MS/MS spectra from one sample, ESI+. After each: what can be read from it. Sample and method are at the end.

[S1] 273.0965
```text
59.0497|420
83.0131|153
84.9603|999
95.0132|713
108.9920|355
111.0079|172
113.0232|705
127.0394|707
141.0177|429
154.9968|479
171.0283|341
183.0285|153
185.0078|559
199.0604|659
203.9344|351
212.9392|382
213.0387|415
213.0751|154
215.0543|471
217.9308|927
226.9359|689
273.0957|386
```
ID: Mass differences fit C2H4O2 to 213.0751, C6H10O4 to 127.0394. Fragments with one fitting formula: 127.0394 C6H7O3+, 113.0232 C5H5O3+, 111.0079 C5H3O3+, 95.0132 C5H3O2+, 83.0131 C4H3O2+, 59.0497 C3H7O+. Elutes at 4.9 min.

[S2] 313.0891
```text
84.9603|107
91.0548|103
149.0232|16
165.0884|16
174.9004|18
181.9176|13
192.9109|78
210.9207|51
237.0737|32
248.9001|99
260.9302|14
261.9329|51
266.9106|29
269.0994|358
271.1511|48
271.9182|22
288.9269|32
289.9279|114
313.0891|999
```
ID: Mass differences fit CO2 to 269.0994. Fragments with one fitting formula: 91.0548 C7H7+. Elutes at 4.5 min.

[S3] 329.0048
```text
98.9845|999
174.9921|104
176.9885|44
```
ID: Tentative composition C9H19Cl3O4P+. The selected precursor is its M+2 isotope peak. Elutes at 5.4 min.

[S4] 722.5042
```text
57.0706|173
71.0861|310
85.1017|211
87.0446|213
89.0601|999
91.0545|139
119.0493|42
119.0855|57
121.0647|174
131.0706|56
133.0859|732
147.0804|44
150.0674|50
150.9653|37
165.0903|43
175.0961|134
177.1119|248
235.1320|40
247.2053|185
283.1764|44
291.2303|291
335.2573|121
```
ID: Peaks explained: 133.0859 C6H13O3+, 89.0601 C4H9O2+, 71.0861 C5H11+. [M+NH4]+ of C37H68O12; a weak lead is CCCCCCCCCc1ccc(OCCOCCOCCOCCOCCOCCOCCOCCOCCOCCOCCO)cc1 or something close to it. Class: Phenol ethers. Elutes at 7.0 min.
Candidates for C37H68O12 [M+NH4]+, with the chance of each: CCCCCCCCCc1ccc(OCCOCCOCCOCCOCCOCCOCCOCCOCCOCCOCCO)cc1: 37%; CCCCCCC(C)(C)c1ccc(OCCOCCOCCOCCOCCOCCOCCOCCOCCOCCOCCO)cc1: 11%; CCC(C)CCC(CC)c1ccc(OCCOCCOCCOCCOCCOCCOCCOCCOCCOCCOCCO)cc1: 6%; something else: 46%

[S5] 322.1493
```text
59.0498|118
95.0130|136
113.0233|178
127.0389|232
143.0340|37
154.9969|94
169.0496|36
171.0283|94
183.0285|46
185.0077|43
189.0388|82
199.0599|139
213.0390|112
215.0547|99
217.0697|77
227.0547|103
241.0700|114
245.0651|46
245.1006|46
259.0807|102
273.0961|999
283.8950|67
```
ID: Fragments with one fitting formula: 113.0233 C5H5O3+, 95.0130 C5H3O2+, 59.0498 C3H7O+. Elutes at 4.9 min.

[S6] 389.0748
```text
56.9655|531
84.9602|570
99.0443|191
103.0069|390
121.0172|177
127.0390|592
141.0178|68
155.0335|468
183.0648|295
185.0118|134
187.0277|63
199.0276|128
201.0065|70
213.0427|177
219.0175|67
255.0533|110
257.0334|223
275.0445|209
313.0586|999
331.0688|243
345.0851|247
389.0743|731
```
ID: Mass differences fit CO2 to 345.0851, C5H8O4 to 257.0334, C6H8O6 to 213.0427. Elutes at 4.9 min.

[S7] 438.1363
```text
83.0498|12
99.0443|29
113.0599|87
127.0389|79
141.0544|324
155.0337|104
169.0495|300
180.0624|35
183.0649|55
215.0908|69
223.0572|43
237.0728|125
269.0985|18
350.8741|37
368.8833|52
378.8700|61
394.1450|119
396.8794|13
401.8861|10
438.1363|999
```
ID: Tentative composition C18H25NNaO10+. Elutes at 5.2 min.

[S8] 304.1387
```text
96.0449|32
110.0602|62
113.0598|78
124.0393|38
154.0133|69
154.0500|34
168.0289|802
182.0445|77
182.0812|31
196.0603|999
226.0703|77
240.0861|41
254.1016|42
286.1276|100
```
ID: Ranked ion formulas (unconfirmed): C13H22NO7+ (score 0.84, explains 54%). Mass differences fit H2O to 286.1276. Elutes at 3.7 min.

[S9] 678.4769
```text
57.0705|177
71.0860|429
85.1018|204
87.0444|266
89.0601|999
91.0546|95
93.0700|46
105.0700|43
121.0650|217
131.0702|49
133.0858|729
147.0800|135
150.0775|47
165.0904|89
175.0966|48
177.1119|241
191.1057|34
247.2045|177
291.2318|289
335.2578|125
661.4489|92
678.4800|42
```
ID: Fragments: 133.0858 C6H13O3+, 89.0601 C4H9O2+. [M+NH4]+ of C35H64O11; a weak lead is CCCCCCCCCc1ccc(OCCOCCOCCOCCOCCOCCOCCOCCOCCOCCO)cc1 or something close to it. Elutes at 6.9 min.
Candidates for C35H64O11 [M+NH4]+, with the chance of each: CCCCCCCCCc1ccc(OCCOCCOCCOCCOCCOCCOCCOCCOCCOCCO)cc1: 17%; CCCCCCC(C)(C)c1ccc(OCCOCCOCCOCCOCCOCCOCCOCCOCCOCCO)cc1: 14%; CC(C)CC(C)CC(C)c1ccc(OCCOCCOCCOCCOCCOCCOCCOCCOCCOCCO)cc1: 6%; something else: 63%

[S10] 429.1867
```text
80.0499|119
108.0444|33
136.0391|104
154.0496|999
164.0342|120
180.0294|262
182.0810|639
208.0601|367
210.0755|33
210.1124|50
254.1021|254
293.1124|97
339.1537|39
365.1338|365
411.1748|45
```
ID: Ranked ion formulas (unconfirmed): C19H29N2O9+ (score 0.62, explains 93%). If right, neutral C19H28N2O9, [M+H]+. Fragments with one fitting formula: 80.0499 C5H6N+. Elutes at 4.5 min.

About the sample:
Instrument: Q Exactive Plus
Extract: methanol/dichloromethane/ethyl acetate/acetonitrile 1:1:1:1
Setting: city: McLoud
State: OK
Material: backyard soil
Method: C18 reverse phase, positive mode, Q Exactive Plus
Title: Universtiy of Oklahoma USA soils 2019
